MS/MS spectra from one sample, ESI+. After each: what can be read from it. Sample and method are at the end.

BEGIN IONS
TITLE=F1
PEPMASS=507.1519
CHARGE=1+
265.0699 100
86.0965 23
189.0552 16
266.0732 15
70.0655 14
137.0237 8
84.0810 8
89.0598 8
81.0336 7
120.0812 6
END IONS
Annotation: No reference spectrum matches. Formula: undetermined. Low-mass fragments fit 120.0812 C8H10N+, 89.0598 C4H9O2+, 86.0965 C5H12N+, 84.0810 C5H10N+, 81.0336 C5H5O+, 70.0655 C4H8N+. Often a marker: 86.0965 (leucine or isoleucine immonium); isomers are possible. Retention time: 182 s.

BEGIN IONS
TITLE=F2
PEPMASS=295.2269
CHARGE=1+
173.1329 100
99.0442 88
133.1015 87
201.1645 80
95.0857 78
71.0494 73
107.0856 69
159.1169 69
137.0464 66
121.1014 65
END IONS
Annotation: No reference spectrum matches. Formula: undetermined. Low-mass fragments fit 133.1015 C10H13+, 121.1014 C9H13+, 107.0856 C8H11+, 99.0442 C5H7O2+, 95.0857 C7H11+, 71.0494 C4H7O+. Retention time: 187 s.

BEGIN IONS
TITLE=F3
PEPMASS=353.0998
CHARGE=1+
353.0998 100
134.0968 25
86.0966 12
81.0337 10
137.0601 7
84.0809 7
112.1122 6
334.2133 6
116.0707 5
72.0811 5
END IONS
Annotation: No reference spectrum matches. Formula: undetermined. Low-mass fragments fit 137.0601 C8H9O2+, 134.0968 C9H12N+, 116.0707 C5H10NO2+, 112.1122 C7H14N+, 86.0966 C5H12N+, 84.0809 C5H10N+, 81.0337 C5H5O+, 72.0811 C4H10N+. Often a marker: 86.0966 (leucine or isoleucine immonium), 84.0809 (lysine or pipecolate immonium); isomers are possible. Retention time: 180 s.

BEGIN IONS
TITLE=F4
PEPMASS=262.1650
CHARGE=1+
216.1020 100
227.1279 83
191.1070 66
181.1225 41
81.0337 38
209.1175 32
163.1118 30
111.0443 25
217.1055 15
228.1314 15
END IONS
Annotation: C12H24NO5+; most likely C12H20O5 as [M+NH4]+. No structure assigned. Retention time: 197 s.
Candidates for C12H20O5 [M+NH4]+, with the chance of each: 4-Oxododecanedioic acid, O=C(O)CCCCCCCC(=O)CCC(=O)O: 30% | 6-Oxododecanedioic acid, O=C(O)CCCCCC(=O)CCCCC(=O)O: 4% | other: 66%

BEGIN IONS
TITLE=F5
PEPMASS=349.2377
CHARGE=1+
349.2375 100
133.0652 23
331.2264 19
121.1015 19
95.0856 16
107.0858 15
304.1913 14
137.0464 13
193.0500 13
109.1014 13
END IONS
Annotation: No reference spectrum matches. Formula: undetermined. Mass differences fit H2O to 331.2264. Low-mass fragments fit 121.1015 C9H13+, 109.1014 C8H13+, 107.0858 C8H11+, 95.0856 C7H11+. Retention time: 184 s.

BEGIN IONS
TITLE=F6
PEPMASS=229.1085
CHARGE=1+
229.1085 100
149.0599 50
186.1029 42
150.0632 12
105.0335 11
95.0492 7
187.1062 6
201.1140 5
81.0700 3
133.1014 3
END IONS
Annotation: Ion formula probably C12H13N4O+. The call may need more than this one scan. Retention time: 197 s.

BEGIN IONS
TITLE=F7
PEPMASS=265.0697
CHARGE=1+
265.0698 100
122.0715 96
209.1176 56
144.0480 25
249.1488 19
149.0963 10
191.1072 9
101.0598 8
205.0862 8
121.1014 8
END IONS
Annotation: Ion formula probably C12H10N4NaO2+. Another ion of the same compound would help confirm this. Retention time: 180 s.

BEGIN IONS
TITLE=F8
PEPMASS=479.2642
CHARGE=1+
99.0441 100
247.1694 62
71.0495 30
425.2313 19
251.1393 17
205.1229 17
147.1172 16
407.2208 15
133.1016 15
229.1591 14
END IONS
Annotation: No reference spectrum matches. Formula: undetermined. Low-mass fragments fit 147.1172 C11H15+, 133.1016 C10H13+, 99.0441 C5H7O2+, 71.0495 C4H7O+. Retention time: 213 s.
